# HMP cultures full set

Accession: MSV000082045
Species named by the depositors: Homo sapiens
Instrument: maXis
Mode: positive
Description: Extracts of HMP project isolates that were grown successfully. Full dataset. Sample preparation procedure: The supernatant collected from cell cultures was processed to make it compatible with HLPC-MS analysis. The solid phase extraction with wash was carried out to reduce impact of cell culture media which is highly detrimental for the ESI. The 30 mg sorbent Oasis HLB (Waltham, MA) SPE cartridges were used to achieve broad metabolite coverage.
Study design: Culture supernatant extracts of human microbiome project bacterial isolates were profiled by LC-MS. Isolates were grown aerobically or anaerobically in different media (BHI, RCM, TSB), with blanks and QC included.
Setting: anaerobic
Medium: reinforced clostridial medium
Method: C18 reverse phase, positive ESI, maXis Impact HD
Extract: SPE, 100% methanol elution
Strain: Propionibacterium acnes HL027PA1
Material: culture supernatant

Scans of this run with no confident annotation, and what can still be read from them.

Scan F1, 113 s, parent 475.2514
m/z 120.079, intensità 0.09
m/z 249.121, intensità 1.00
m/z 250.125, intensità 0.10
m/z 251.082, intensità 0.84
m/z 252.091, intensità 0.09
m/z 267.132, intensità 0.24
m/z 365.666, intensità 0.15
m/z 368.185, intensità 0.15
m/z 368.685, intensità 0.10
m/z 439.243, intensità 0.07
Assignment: The ion is C22H36N4NaO6+. A better scan would help confirm this.
Assigned peaks: 368.185: C20H27NNaO4+

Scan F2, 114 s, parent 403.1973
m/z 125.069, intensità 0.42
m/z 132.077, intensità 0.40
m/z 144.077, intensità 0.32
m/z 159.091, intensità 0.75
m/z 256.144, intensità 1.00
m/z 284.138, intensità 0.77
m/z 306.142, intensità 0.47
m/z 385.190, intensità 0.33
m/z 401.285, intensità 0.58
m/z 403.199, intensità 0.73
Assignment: Tentatively CC(O)C(NC(=O)C(Cc1c[nH]c2ccccc12)NC(=O)C1CCCN1)C(=O)O or a related isomer (C20H26N4O5, [M+H]+).
Ranked candidates for C20H26N4O5 [M+H]+: 60% CC(O)C(NC(=O)C(Cc1c[nH]c2ccccc12)NC(=O)C1CCCN1)C(=O)O; 40% not listed
Assigned peaks: 403.199: C20H27N4O5+ (precursor); 306.142: C15H20N3O4+ loss of C5H7NO; 284.138: C16H18N3O2+; 256.144: C15H18N3O+; 159.091: C10H11N2+; 144.077: C5H10N3O2+; 125.069: C6H9N2O+

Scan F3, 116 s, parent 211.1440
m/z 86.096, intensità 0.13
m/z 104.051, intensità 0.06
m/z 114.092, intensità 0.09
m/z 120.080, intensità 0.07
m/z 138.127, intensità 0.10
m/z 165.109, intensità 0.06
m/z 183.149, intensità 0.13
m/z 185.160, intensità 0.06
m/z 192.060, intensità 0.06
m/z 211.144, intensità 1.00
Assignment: Tentatively Cyclo(proline-leucine), CC(C)CC1NC(=O)C2CCCN2C1=O or a related isomer (C11H18N2O2, [M+H]+).

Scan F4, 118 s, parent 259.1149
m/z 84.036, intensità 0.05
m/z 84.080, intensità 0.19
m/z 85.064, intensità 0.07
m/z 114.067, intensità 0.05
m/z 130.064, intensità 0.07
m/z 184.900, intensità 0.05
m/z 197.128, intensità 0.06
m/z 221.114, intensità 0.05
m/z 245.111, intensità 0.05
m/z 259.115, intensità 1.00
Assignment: Small ions: 84.080 C5H10N+. Commonly read as 84.080 (lysine or pipecolate immonium), though other structures fit.

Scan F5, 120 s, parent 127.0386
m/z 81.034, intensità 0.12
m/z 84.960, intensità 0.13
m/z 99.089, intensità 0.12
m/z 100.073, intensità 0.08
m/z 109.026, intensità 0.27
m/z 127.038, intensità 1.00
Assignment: The ion is C6H7O3+.

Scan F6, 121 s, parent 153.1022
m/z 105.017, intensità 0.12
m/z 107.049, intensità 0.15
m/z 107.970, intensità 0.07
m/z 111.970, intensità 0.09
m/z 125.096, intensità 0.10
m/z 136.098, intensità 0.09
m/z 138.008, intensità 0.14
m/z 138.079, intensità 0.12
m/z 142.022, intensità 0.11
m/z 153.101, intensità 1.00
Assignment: Ion C8H13N2O+, likely [M+H]+ of C8H12N2O; structure open.

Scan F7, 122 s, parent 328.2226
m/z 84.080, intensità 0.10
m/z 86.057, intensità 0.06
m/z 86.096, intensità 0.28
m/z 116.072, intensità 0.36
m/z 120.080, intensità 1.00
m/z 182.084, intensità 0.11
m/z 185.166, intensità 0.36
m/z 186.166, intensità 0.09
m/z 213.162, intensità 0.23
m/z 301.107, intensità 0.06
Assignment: Ion C16H30N3O4+, likely [M+H]+ of C16H29N3O4; structure open. A better scan would help confirm this.
Ranked candidates for C16H29N3O4 [M+H]+: 13% Val-Leu-Pro, CC(C)CC(NC(=O)C(N)C(C)C)C(=O)N1CCCC1C(=O)O; 10% Ile-Val-Pro, CCC(C)C(N)C(=O)NC(C(=O)N1CCCC1C(=O)O)C(C)C; 10% Leu-Val-Pro, CC(C)CC(N)C(=O)NC(C(=O)N1CCCC1C(=O)O)C(C)C; 10% Val-Ile-Pro, CCC(C)C(NC(=O)C(N)C(C)C)C(=O)N1CCCC1C(=O)O; 57% not listed
Assigned peaks: 185.166: C10H21N2O+; 86.096: C5H12N+; 84.080: C5H10N+

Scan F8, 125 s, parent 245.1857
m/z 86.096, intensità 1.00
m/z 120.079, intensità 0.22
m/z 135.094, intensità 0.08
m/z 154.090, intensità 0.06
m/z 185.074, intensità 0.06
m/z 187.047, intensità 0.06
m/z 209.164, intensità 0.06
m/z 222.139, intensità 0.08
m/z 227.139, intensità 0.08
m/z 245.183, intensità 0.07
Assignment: Best ion formula, uncertain: C12H25N2O3+.
Assigned peaks: 245.183: C12H25N2O3+ (precursor); 209.164: C12H21N2O+ loss of 2 H2O; 86.096: C5H12N+

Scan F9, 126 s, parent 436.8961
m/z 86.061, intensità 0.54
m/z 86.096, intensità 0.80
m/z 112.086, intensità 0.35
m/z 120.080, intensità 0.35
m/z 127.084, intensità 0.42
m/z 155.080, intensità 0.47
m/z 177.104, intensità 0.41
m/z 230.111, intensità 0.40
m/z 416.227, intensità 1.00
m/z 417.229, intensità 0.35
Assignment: Small ions: 86.096 C5H12N+. Commonly read as 86.096 (leucine or isoleucine immonium), though other structures fit.

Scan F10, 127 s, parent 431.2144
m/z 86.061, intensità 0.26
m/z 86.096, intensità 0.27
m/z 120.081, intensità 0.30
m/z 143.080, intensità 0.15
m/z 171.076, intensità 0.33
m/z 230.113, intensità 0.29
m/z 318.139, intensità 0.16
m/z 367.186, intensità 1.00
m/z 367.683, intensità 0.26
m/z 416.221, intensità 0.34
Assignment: The ion is C18H31N4O8+. A better scan would help confirm this.

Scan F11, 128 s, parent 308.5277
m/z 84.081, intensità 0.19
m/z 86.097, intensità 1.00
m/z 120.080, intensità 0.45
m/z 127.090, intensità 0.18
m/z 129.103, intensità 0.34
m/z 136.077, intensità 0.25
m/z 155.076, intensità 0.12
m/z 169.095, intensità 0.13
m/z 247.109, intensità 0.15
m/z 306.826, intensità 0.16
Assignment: Small ions: 86.097 C5H12N+, 84.081 C5H10N+. Commonly read as 86.097 (leucine or isoleucine immonium), 84.081 (lysine or pipecolate immonium), though other structures fit.

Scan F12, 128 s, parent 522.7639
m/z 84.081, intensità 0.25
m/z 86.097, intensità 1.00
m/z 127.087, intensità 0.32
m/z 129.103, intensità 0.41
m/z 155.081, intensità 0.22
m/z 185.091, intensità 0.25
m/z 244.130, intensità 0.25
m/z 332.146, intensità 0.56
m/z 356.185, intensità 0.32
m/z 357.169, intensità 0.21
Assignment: Small ions: 129.103 C6H13N2O+, 127.087 C6H11N2O+, 86.097 C5H12N+, 84.081 C5H10N+. Commonly read as 86.097 (leucine or isoleucine immonium), 84.081 (lysine or pipecolate immonium), though other structures fit.

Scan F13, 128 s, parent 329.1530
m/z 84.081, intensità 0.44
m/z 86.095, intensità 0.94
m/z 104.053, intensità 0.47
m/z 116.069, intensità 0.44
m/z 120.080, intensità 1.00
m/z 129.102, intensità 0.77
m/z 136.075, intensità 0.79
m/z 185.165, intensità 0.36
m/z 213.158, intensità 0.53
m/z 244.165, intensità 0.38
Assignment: Best ion formula, uncertain: C15H25N2O4S+.
Assigned peaks: 213.158: C11H21N2O2+; 185.165: C10H21N2O+; 136.075: C8H10NO+; 129.102: C6H13N2O+; 116.069: C5H10NO2+; 104.053: C4H10NS+; 86.095: C5H12N+; 84.081: C5H10N+

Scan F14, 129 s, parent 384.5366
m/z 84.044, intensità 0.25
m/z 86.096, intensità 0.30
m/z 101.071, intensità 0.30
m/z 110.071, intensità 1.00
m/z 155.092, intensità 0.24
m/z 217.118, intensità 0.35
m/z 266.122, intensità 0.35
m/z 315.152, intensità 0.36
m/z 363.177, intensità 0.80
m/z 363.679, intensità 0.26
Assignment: Small ions: 101.071 C4H9N2O+, 86.096 C5H12N+, 84.044 C4H6NO+. Commonly read as 86.096 (leucine or isoleucine immonium), 84.044 (glutamate or glutamine fragment), though other structures fit.

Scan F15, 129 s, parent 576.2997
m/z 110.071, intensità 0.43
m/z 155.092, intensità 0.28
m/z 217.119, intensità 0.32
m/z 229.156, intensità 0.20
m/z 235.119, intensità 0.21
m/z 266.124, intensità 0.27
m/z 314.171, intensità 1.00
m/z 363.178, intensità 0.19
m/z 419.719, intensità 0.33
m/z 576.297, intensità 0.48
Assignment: Best ion formula, uncertain: C28H42N5O8+. A better scan would help confirm this.
Assigned peaks: 576.297: C28H42N5O8+ (precursor); 314.171: C14H24N3O5+; 229.156: C11H21N2O3+; 217.119: C9H17N2O4+; 155.092: C6H11N4O+; 110.071: C5H8N3+

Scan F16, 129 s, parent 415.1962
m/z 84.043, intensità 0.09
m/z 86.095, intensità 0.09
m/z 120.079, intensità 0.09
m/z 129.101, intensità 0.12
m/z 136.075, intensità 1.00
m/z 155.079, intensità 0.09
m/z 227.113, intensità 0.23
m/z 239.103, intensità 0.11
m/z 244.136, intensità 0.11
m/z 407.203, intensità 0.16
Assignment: Ion C21H27N4O5+, likely [M+H]+ of C21H26N4O5; structure open. A better scan would help confirm this.
Assigned peaks: 239.103: C11H15N2O4+; 227.113: C9H15N4O3+; 136.075: C8H10NO+; 129.101: C6H13N2O+; 86.095: C5H12N+; 84.043: C4H6NO+

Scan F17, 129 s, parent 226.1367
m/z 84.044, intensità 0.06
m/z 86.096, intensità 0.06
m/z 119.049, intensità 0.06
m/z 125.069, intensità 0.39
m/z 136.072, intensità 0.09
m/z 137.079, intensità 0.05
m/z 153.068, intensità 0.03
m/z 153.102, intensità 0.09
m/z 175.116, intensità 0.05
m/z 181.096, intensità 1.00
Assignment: Small ions: 86.096 C5H12N+.

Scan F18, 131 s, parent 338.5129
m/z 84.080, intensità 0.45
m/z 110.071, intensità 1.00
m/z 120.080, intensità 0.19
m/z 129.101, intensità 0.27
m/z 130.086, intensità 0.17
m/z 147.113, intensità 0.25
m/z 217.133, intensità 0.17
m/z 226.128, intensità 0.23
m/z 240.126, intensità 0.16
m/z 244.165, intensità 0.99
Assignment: Small ions: 84.080 C5H10N+. Commonly read as 84.080 (lysine or pipecolate immonium), though other structures fit.

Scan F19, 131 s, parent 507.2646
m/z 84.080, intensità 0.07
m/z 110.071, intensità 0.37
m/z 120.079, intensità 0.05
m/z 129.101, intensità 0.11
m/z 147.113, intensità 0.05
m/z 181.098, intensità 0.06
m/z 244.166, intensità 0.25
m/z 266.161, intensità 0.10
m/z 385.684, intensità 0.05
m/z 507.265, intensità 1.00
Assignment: Small ions: 84.080 C5H10N+. Commonly read as 84.080 (lysine or pipecolate immonium), though other structures fit.

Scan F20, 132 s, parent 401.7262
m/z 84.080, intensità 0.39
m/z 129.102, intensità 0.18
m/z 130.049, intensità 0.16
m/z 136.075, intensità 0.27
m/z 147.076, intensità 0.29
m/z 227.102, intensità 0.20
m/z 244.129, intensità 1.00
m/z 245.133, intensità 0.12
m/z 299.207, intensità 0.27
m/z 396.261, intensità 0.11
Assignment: Small ions: 130.049 C5H8NO3+, 84.080 C5H10N+. Commonly read as 84.080 (lysine or pipecolate immonium), though other structures fit.

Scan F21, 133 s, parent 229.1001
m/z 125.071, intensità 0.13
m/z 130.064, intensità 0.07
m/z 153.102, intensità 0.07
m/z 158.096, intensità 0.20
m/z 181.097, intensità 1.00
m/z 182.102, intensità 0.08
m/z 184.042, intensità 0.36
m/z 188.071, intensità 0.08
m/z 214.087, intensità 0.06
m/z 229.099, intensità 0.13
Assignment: Tentatively cyclo(methionylpropyl), CSCCC1NC(=O)C2CCCN2C1=O or a related isomer (C10H16N2O2S, [M+H]+).
Ranked candidates for C10H16N2O2S [M+H]+: 60% cyclo(methionylpropyl), CSCCC1NC(=O)C2CCCN2C1=O; 40% not listed
Assigned peaks: 229.099: C10H17N2O2S+ (precursor); 184.042: C8H10NO2S+ loss of C2H7N; 181.097: C9H13N2O2+ loss of CH4S; 153.102: C8H13N2O+ loss of C2H4OS; 130.064: C9H8N+ loss of CH9NO2S; 125.071: C6H9N2O+

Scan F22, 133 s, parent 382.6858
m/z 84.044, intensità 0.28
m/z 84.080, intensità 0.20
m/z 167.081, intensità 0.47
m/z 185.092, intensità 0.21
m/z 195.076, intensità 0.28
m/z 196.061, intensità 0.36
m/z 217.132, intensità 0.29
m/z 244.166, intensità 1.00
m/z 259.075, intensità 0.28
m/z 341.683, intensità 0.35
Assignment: Small ions: 84.080 C5H10N+, 84.044 C4H6NO+. Commonly read as 84.080 (lysine or pipecolate immonium), 84.044 (glutamate or glutamine fragment), though other structures fit.

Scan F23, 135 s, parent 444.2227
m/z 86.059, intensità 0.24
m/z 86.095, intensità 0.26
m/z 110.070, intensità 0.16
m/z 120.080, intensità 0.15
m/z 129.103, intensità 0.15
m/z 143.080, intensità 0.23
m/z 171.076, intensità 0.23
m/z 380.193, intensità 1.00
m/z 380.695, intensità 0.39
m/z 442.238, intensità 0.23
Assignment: Small ions: 129.103 C6H13N2O+, 86.095 C5H12N+, 86.059 C4H8NO+. Commonly read as 86.095 (leucine or isoleucine immonium), though other structures fit.

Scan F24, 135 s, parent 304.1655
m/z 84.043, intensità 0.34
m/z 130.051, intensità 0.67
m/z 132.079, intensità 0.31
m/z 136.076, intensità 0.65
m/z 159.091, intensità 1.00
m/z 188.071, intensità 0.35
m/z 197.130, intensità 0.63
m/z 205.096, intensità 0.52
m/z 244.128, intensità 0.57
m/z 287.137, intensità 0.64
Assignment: Likely Val-trp, CC(C)C(N)C(=O)NC(Cc1c[nH]c2ccccc12)C(=O)O or a close isomer (C16H21N3O3, [M+H]+). Class: Carboxylic acids and derivatives.
Ranked candidates for C16H21N3O3 [M+H]+: 18% Val-trp, CC(C)C(N)C(=O)NC(Cc1c[nH]c2ccccc12)C(=O)O; 9% 2-(2-aminopentanoylamino)-3-(1H-indol-3-yl)propanoic acid, CCCC(N)C(=O)NC(Cc1c[nH]c2ccccc12)C(=O)O; 4% tryptophylvaline, CC(C)C(NC(=O)C(N)Cc1c[nH]c2ccccc12)C(=O)O; 69% not listed
Assigned peaks: 287.137: C16H19N2O3+ loss of NH3; 205.096: C11H13N2O2+ loss of C5H9NO; 188.071: C11H10NO2+; 159.091: C10H11N2+; 136.076: C8H10NO+; 132.079: C9H10N+; 130.051: C5H8NO3+; 84.043: C4H6NO+

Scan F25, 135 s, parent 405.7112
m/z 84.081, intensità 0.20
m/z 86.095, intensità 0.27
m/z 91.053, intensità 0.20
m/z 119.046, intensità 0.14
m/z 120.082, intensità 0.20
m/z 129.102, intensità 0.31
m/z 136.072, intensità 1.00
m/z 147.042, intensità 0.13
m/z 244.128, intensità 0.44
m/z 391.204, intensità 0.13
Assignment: Small ions: 86.095 C5H12N+, 84.081 C5H10N+. Commonly read as 86.095 (leucine or isoleucine immonium), 84.081 (lysine or pipecolate immonium), though other structures fit.

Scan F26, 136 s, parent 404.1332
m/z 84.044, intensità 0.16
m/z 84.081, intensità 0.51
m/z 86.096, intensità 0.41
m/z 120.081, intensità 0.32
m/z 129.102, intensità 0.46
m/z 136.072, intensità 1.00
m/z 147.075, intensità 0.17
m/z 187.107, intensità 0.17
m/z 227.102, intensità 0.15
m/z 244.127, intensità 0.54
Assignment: Ion C14H23N5O7P+, likely [M+H]+ of C14H22N5O7P; structure open. A better scan would help confirm this.
Assigned peaks: 244.127: C10H18N3O4+; 187.107: C8H15N2O3+; 147.075: C5H11N2O3+; 136.072: C3H10N3O3+; 129.102: C6H13N2O+; 86.096: C5H12N+; 84.081: C5H10N+; 84.044: C4H6NO+

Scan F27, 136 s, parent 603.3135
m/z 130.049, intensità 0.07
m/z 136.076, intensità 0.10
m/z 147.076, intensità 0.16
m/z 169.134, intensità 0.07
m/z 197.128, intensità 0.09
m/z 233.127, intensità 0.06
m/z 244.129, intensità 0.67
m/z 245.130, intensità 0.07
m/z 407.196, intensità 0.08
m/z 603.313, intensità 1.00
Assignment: Likely CC(C)C(N)C(=O)N1CCCC1C(=O)NC(Cc1ccc(O)cc1)C(=O)N1CCCC1C(=O)NC(CCC(N)=O)C(=O)O or a close isomer (C29H42N6O8, [M+H]+). Class: Polypeptides.
Ranked candidates for C29H42N6O8 [M+H]+: 75% CC(C)C(N)C(=O)N1CCCC1C(=O)NC(Cc1ccc(O)cc1)C(=O)N1CCCC1C(=O)NC(CCC(N)=O)C(=O)O; 25% not listed
Assigned peaks: 603.313: C29H43N6O8+ (precursor); 407.196: C24H27N2O4+; 244.129: C10H18N3O4+; 233.127: C13H17N2O2+; 197.128: C10H17N2O2+; 169.134: C9H17N2O+; 147.076: C5H11N2O3+; 136.076: C8H10NO+; 130.049: C5H8NO3+

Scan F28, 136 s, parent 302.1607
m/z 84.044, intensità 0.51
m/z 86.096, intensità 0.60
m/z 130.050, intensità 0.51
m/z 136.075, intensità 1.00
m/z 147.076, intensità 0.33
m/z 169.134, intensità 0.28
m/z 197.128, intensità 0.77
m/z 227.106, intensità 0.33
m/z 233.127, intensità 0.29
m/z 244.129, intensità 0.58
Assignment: Small ions: 169.134 C9H17N2O+, 130.050 C5H8NO3+, 86.096 C5H12N+, 84.044 C4H6NO+. Commonly read as 86.096 (leucine or isoleucine immonium), 84.044 (glutamate or glutamine fragment), though other structures fit. Formula candidates: C15H20N5O2+, score 0.09.

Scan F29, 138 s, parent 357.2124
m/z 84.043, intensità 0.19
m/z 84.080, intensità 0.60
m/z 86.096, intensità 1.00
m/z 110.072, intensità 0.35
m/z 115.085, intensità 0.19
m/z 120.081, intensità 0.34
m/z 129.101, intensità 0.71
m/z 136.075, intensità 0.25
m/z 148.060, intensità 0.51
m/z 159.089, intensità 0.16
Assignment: Ion C16H29N4O5+, likely [M+H]+ of C16H28N4O5; structure open. A better scan would help confirm this.
Assigned peaks: 148.060: C5H10NO4+; 136.075: C8H10NO+; 129.101: C6H13N2O+; 110.072: C5H8N3+; 86.096: C5H12N+; 84.080: C5H10N+

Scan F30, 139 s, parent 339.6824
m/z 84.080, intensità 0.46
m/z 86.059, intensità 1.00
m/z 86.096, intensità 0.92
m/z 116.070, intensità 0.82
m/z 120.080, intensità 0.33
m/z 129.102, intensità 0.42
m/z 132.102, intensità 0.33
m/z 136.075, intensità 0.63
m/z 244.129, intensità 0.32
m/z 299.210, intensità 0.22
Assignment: Small ions: 116.070 C5H10NO2+, 86.096 C5H12N+, 86.059 C4H8NO+, 84.080 C5H10N+. Commonly read as 86.096 (leucine or isoleucine immonium), 84.080 (lysine or pipecolate immonium), though other structures fit.

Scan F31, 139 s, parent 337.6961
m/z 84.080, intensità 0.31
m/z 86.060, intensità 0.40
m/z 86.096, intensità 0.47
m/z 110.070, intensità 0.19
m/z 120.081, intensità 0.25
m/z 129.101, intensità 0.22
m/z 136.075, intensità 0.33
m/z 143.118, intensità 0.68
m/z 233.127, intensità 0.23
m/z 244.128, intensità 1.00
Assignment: Small ions: 86.096 C5H12N+, 86.060 C4H8NO+, 84.080 C5H10N+. Commonly read as 86.096 (leucine or isoleucine immonium), 84.080 (lysine or pipecolate immonium), though other structures fit.

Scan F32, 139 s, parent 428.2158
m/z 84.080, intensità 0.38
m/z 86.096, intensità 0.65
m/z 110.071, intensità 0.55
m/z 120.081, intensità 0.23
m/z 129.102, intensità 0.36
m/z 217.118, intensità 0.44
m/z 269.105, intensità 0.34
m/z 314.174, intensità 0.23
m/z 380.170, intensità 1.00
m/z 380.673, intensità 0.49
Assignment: Small ions: 86.096 C5H12N+, 84.080 C5H10N+. Commonly read as 86.096 (leucine or isoleucine immonium), 84.080 (lysine or pipecolate immonium), though other structures fit.

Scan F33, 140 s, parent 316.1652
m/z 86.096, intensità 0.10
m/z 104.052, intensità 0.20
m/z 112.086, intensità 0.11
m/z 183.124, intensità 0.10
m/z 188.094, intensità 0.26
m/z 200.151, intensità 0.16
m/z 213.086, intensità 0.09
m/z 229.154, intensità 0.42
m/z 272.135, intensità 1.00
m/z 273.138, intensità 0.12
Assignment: Small ions: 86.096 C5H12N+.

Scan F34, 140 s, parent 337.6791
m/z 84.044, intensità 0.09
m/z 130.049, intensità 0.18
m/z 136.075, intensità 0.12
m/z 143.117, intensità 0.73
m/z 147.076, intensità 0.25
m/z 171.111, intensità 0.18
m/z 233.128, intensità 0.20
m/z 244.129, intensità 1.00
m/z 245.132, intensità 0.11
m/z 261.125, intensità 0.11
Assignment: Small ions: 130.049 C5H8NO3+.
